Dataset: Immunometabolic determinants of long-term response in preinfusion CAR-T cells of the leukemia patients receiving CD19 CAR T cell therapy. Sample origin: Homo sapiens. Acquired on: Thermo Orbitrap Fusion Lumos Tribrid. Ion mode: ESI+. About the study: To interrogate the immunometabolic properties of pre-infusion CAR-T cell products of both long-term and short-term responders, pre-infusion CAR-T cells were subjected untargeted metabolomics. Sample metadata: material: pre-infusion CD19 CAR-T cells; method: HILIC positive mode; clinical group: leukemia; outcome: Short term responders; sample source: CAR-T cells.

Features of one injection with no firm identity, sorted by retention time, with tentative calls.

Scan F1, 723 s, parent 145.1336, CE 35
145.1337;100 [C7H17N2O+ (precursor)]
121.9662;31
88.0756;29 [C4H10NO+ (C3H7N lost)]
117.1022;25 [C5H13N2O+ (C2H4 lost)]
62.9290;22
58.0651;21 [C3H8N+ (C4H9NO lost)]
127.0866;19
99.0917;19 [C5H11N2+ (C2H6O lost)]
70.0650;17 [C4H8N+ (C3H9NO lost)]
143.1179;11
100.0757;9 [C5H10NO+ (C2H7N lost)]
103.9556;9
74.0600;9 [C3H8NO+ (C4H9N lost)]
86.0599;8 [C4H8NO+ (C3H9N lost)]
56.0494;5 [C3H6N+ (C4H11NO lost)]
84.0806;4 [C5H10N+ (C2H7NO lost)]
72.0445;4 [C3H6NO+ (C4H11N lost)]
98.0837;3
117.0697;3
115.0541;2
97.0761;2 [C5H9N2+ (C2H8O lost)]
105.0701;2
82.0654;2 [C5H8N+ (C2H9NO lost)]
93.0370;2
60.9984;2
91.0541;2
68.0494;1 [C4H6N+ (C3H11NO lost)]
Interpretation: Ion C7H17N2O+, likely [M+H]+ of C7H16N2O; structure open. The spectrum may be mixed.
Chance of each structure for C7H16N2O [M+H]+: 2-(4-methylpiperazin-1-yl)ethanol, CN1CCN(CCO)CC1: 0.39; 2-(1,4-diazepan-1-yl)ethanol, OCCN1CCCNCC1: 0.13; not listed: 0.48

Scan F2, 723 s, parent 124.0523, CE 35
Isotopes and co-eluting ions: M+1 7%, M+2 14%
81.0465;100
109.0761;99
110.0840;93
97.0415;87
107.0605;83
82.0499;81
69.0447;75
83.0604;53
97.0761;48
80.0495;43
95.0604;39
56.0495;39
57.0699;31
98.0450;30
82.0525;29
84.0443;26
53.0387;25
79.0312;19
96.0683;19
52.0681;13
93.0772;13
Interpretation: Losses from the precursor: HCN to 97.0415, HNCO to 81.0465, CH3NO to 79.0312. By mass alone: 80.0495 C5H6N+, 69.0447 C3H5N2+, 57.0699 C4H9+, 56.0495 C3H6N+, 53.0387 C4H5+.

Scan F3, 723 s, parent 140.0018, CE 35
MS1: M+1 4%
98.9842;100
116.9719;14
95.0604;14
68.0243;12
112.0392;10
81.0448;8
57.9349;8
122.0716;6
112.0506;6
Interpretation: Likely inorganic or metal-containing ion.

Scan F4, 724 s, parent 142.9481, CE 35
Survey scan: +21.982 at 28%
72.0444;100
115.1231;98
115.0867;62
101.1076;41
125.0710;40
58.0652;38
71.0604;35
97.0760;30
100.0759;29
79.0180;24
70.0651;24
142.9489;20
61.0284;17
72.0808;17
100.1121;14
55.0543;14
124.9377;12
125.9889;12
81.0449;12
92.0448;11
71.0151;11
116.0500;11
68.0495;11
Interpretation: Losses from the precursor: H2O to 124.9377.

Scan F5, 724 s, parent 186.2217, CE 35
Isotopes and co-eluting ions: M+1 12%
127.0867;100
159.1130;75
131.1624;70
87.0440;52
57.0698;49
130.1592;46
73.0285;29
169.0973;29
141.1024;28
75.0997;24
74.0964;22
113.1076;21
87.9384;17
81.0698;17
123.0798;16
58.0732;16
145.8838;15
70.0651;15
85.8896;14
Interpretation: Composition C12H28N+; not identified further. Much of the strong signal is not assigned to this ion.

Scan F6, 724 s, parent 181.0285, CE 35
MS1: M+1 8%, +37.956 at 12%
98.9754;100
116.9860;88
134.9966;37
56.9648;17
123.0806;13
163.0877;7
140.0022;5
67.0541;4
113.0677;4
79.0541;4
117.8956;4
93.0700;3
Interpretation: Likely inorganic or metal-containing ion.

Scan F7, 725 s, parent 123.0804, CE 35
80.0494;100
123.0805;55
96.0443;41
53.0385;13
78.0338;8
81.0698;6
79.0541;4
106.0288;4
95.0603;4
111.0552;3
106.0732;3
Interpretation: Best ion formula, uncertain: C8H11O+. This scan alone may not settle the call. The spectrum may be mixed.

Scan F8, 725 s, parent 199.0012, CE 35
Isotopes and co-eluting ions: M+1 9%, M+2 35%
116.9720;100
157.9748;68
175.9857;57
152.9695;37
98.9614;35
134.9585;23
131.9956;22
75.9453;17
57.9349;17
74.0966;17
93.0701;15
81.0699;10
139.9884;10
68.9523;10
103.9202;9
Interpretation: Likely inorganic or metal-containing ion.

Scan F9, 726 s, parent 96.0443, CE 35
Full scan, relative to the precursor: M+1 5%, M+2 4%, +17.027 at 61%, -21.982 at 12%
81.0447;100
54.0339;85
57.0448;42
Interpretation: Composition C5H6NO+; not identified further. This scan alone may not settle the call. Much of the strong signal is not assigned to this ion.

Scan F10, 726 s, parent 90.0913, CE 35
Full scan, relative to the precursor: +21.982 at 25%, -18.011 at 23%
72.0808;100 [C4H10N+ (H2O lost)]
90.0914;85 [C4H12NO+ (precursor)]
70.0651;17
57.0574;6
56.0494;6 [C3H6N+ (CH6O lost)]
79.9614;5
61.0691;4
Interpretation: Tentatively Dimethylethanolamine, CN(C)CCO (C4H11NO, [M+H]+). Class: Organonitrogen compounds.
Chance of each structure for C4H11NO [M+H]+: Dimethylethanolamine, CN(C)CCO: 0.67; not listed: 0.33

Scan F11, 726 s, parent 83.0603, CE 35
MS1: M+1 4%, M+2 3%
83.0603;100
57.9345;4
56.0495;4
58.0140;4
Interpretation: Ion C4H7N2+, likely [M+H]+ of C4H6N2; structure open.

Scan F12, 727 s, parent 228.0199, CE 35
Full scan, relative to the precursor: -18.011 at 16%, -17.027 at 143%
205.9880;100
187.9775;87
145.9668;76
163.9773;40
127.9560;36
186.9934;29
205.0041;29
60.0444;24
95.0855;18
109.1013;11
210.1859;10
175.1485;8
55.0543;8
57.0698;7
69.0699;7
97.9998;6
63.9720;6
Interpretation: Likely inorganic or metal-containing ion.

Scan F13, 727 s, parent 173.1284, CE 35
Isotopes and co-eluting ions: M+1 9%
173.1287;100 [C8H17N2O2+ (precursor)]
131.1180;73 [C6H15N2O+ (C2H2O lost)]
87.0440;49 [C4H7O2+ (C4H10N2 lost)]
130.0864;41 [C6H12NO2+ (C2H5N lost)]
113.1073;30 [C6H13N2+ (C2H4O2 lost)]
112.0757;29 [C6H10NO+ (C2H7NO lost)]
88.0757;20 [C4H10NO+ (C4H7NO lost)]
155.0817;11
70.0651;10 [C4H8N+]
86.0600;9 [C4H8NO+ (C4H9NO lost)]
84.0807;8 [C5H10N+ (C3H7NO2 lost)]
58.0651;8 [C3H8N+]
117.1026;5 [C5H13N2O+ (C3H4O lost)]
56.0494;5 [C3H6N+]
99.0917;5 [C5H11N2+ (C3H6O2 lost)]
Interpretation: Tentatively 1-[4-(2-hydroxyethyl)piperazin-1-yl]ethanone, CC(=O)N1CCN(CCO)CC1 or a related isomer (C8H16N2O2, [M+H]+).
Chance of each structure for C8H16N2O2 [M+H]+: 1-[4-(2-hydroxyethyl)piperazin-1-yl]ethanone, CC(=O)N1CCN(CCO)CC1: 0.40; 2-piperazin-1-ylethyl acetate, CC(=O)OCCN1CCNCC1: 0.11; not listed: 0.49

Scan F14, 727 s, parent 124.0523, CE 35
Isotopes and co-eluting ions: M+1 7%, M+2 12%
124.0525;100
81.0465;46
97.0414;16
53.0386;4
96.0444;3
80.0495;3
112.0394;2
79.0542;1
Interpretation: Ranked ion formulas (unconfirmed): C3H11NO2P+ (score 0.10, explains 60%). Losses from the precursor: HCN to 97.0414, HNCO to 81.0465. By mass alone: 96.0444 C5H6NO+, 80.0495 C5H6N+, 53.0386 C4H5+.

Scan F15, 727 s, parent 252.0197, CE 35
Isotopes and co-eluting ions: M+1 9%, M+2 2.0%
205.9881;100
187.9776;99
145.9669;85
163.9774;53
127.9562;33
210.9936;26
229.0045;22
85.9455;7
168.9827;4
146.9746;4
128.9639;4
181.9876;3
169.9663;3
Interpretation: Likely inorganic or metal-containing ion.

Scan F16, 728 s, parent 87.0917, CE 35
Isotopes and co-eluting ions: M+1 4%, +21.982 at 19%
87.0917;100 [C4H11N2+ (precursor)]
70.0650;6 [C4H8N+ (NH3 lost)]
68.9192;2
65.9590;2
Interpretation: Ion C4H11N2+, likely [M+H]+ of C4H10N2; structure open.
Chance of each structure for C4H10N2 [M+H]+: 3-iminobutan-2-amine, CC(=N)C(C)N: 0.13; 2-methylcyclopropane-1,1-diamine, CC1CC1(N)N: 0.06; but-2-ene-1,1-diamine, CC=CC(N)N: 0.04; not listed: 0.77

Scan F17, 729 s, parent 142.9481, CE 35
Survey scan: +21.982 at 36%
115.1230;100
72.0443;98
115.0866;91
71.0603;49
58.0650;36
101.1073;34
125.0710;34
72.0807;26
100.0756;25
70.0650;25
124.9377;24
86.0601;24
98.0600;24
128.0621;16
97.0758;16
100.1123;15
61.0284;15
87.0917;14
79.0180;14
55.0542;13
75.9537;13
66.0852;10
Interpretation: Losses from the precursor: H2O to 124.9377.

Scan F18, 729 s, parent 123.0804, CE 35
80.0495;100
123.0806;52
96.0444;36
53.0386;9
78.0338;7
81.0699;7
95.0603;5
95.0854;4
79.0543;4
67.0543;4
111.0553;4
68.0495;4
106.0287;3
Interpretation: Best ion formula, uncertain: C8H11O+. This scan alone may not settle the call. The spectrum may be mixed.

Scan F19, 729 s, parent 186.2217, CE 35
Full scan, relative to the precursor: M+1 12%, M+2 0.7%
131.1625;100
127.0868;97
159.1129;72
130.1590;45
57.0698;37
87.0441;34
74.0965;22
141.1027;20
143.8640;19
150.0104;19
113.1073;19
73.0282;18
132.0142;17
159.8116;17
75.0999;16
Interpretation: Composition C12H28N+; not identified further. Much of the strong signal is not assigned to this ion.
